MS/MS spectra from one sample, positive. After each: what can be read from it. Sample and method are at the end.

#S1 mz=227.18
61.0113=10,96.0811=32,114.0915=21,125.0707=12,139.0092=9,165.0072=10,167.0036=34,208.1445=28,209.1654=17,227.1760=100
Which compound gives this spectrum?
The ion at 114.0915 would be the monomer if this is a proton-bound dimer. Elutes at 68 s.

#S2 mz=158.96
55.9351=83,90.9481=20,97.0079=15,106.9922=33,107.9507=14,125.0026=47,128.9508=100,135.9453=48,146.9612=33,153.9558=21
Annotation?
Likely inorganic or metal-containing ion. (p = 0.80). Elutes at 66 s.

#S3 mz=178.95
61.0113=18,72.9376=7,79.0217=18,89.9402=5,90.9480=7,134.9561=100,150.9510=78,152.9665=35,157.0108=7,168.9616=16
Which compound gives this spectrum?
Likely inorganic or metal-containing ion. (p = 0.80). Elutes at 68 s.

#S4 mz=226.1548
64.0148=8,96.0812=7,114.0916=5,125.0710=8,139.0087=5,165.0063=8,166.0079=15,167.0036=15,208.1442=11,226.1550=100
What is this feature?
Fragments with one fitting formula: 125.0710 C6H9N2O+, 114.0916 C6H12NO+, 96.0812 C6H10N+. Elutes at 66 s.

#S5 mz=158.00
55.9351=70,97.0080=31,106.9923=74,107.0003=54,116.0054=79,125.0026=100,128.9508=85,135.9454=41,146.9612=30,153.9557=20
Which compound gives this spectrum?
Probably not a sample metabolite as such: iron adduct ion, FeC3H11O2Na+. (p = 0.96). Elutes at 67 s.

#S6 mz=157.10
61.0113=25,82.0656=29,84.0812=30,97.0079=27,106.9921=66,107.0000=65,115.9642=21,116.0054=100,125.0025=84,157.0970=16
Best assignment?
Unknown. Elutes at 68 s.

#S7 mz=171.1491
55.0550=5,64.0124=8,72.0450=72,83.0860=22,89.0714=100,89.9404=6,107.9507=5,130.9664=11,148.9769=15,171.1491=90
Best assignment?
Fragments with one fitting formula: 89.0714 C3H9N2O+, 83.0860 C6H11+, 72.0450 C3H6NO+. Elutes at 67 s.

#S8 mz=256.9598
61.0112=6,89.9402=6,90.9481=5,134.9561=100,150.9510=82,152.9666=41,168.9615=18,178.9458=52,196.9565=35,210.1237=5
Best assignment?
Likely inorganic or metal-containing ion. (p = 0.80). Elutes at 68 s.

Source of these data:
Organism: Euphorbiaceae
Mass spectrometer: Q-Exactive Plus
Preparation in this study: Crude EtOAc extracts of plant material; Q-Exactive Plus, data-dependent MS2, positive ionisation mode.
Setting: New Caledonia
Material: plant crude extract
Method: Q-Exactive Plus, ddMS2, positive mode
Extract: ethyl acetate
Project: New Caledonian Euphorbiaceae part1
MassIVE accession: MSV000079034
